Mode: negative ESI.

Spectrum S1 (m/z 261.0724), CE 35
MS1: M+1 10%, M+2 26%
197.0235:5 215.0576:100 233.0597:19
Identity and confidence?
Formula candidates: C10H17N2O2S2- (50% of fragment height). Eluted at 10.5 min.

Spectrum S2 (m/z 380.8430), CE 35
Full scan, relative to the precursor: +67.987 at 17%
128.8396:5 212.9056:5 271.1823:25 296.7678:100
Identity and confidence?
Likely inorganic or metal-containing ion. Estimated probability 0.65. Eluted at 11.2 min.

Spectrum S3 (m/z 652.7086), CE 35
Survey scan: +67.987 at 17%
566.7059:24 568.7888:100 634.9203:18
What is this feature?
Likely inorganic or metal-containing ion. Estimated probability 0.65. Eluted at 11.3 min.

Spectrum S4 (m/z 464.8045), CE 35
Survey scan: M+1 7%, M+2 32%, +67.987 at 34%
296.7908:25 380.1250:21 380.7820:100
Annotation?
Likely inorganic or metal-containing ion. Estimated probability 0.65. Eluted at 10.7 min.

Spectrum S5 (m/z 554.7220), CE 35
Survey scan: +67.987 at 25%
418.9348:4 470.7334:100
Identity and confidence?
Likely inorganic or metal-containing ion. Estimated probability 0.65. Eluted at 10.8 min.

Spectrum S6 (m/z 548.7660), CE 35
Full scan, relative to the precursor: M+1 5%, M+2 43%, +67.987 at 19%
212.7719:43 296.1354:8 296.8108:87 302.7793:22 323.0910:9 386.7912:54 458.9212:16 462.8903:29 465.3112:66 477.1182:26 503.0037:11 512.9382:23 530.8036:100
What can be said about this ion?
Likely inorganic or metal-containing ion. Estimated probability 0.65. Eluted at 11.2 min.

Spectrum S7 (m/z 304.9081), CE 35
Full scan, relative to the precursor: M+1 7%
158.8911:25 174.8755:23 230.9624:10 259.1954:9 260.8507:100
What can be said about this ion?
Likely inorganic or metal-containing ion. Estimated probability 0.65. Eluted at 10.5 min.

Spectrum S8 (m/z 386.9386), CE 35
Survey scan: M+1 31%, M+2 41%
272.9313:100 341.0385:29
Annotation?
Likely inorganic or metal-containing ion. A better scan would help confirm this. Estimated probability 0.78. Eluted at 10.5 min.

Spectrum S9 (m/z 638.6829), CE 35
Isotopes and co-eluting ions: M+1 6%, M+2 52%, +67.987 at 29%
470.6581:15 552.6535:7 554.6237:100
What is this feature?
Likely inorganic or metal-containing ion. Estimated probability 0.65. Eluted at 10.8 min.

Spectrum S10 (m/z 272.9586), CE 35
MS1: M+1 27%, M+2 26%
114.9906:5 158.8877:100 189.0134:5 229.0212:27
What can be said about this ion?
Likely inorganic or metal-containing ion. A better scan would help confirm this. Estimated probability 0.78. Eluted at 10.5 min.

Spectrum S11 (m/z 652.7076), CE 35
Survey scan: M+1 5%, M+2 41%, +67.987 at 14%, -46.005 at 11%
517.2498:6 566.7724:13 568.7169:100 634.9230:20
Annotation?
Likely inorganic or metal-containing ion. Estimated probability 0.65. Eluted at 11.3 min.

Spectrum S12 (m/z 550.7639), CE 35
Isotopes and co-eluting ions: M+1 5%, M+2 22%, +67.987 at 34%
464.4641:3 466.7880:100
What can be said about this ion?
Likely inorganic or metal-containing ion. Estimated probability 0.65. Eluted at 10.8 min.

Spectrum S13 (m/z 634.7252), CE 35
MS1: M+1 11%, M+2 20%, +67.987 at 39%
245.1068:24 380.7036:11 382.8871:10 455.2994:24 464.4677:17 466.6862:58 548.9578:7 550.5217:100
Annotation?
Likely inorganic or metal-containing ion. Estimated probability 0.65. Eluted at 10.7 min.

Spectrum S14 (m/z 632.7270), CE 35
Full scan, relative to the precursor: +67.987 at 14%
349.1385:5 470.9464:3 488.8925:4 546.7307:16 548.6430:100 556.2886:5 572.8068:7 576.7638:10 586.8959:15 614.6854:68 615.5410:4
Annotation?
Likely inorganic or metal-containing ion. Estimated probability 0.65. Eluted at 11.3 min.

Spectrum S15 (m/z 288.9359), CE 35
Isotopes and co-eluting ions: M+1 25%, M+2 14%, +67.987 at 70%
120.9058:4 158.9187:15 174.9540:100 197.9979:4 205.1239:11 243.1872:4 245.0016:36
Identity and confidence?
Likely inorganic or metal-containing ion. A better scan would help confirm this. Estimated probability 0.78. Eluted at 10.5 min.

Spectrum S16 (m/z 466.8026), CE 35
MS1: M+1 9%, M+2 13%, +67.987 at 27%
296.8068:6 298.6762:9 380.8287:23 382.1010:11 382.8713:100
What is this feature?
Likely inorganic or metal-containing ion. Estimated probability 0.65. Eluted at 11.2 min.

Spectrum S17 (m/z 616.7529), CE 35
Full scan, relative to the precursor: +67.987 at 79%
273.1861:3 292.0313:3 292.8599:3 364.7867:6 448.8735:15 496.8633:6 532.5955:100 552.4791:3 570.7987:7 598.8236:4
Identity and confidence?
Likely inorganic or metal-containing ion. Estimated probability 0.65. Eluted at 11.2 min.

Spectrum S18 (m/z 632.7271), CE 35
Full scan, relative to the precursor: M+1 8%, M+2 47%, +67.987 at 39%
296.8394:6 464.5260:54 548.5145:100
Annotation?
Likely inorganic or metal-containing ion. Estimated probability 0.65. Eluted at 10.7 min.

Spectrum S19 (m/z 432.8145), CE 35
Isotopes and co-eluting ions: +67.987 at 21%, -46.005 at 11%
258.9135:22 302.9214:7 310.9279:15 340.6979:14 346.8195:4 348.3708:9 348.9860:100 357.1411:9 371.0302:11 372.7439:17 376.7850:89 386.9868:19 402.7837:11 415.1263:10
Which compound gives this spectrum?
Likely inorganic or metal-containing ion. Estimated probability 0.65. Eluted at 11.3 min.

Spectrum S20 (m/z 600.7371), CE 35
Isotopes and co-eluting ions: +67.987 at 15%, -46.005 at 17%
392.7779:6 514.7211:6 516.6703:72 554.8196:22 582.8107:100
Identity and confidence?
Likely inorganic or metal-containing ion. Estimated probability 0.65. Eluted at 11.3 min.

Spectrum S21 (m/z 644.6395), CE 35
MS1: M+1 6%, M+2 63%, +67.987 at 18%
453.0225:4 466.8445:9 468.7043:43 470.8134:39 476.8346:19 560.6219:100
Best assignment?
Likely inorganic or metal-containing ion. Estimated probability 0.65. Eluted at 10.9 min.

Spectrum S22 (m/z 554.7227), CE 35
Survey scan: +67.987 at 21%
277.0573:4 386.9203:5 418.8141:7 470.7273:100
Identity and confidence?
Likely inorganic or metal-containing ion. Estimated probability 0.65. Eluted at 10.9 min.

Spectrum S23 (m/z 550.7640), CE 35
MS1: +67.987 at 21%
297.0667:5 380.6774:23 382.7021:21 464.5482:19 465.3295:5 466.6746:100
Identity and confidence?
Likely inorganic or metal-containing ion. Estimated probability 0.65. Eluted at 11.0 min.

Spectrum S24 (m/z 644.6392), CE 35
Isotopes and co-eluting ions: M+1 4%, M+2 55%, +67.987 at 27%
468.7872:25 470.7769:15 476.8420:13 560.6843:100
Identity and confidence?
Likely inorganic or metal-containing ion. Estimated probability 0.65. Eluted at 10.9 min.

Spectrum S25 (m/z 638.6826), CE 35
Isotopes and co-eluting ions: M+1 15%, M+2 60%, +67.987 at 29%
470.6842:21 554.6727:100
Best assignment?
Likely inorganic or metal-containing ion. Estimated probability 0.65. Eluted at 10.9 min.

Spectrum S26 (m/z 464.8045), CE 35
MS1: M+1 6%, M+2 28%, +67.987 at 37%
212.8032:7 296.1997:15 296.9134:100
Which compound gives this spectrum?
Likely inorganic or metal-containing ion. Estimated probability 0.65. Eluted at 10.6 min.

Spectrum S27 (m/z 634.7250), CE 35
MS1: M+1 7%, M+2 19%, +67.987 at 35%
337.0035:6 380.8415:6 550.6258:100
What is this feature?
Likely inorganic or metal-containing ion. Estimated probability 0.65. Eluted at 10.8 min.

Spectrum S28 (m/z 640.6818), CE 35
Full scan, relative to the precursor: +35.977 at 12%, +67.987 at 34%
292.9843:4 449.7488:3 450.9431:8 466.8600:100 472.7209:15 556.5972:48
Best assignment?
Likely inorganic or metal-containing ion. Estimated probability 0.65. Eluted at 11.0 min.

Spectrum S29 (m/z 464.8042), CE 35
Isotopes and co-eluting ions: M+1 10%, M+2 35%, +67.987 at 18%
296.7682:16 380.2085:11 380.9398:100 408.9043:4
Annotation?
Likely inorganic or metal-containing ion. Estimated probability 0.65. Eluted at 11.2 min.

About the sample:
Listed for the study as a whole: Petroselinum crispum, blank sample
MS platform: LTQ-FT (Thermo Fisher Scientific)
This injection: tissue: shoot; organism: Petroselinum crispum; cultivar: Paramount; treatment: cultivation shelf grown, 15N labeled
Project: LC-MS analysis of parsley
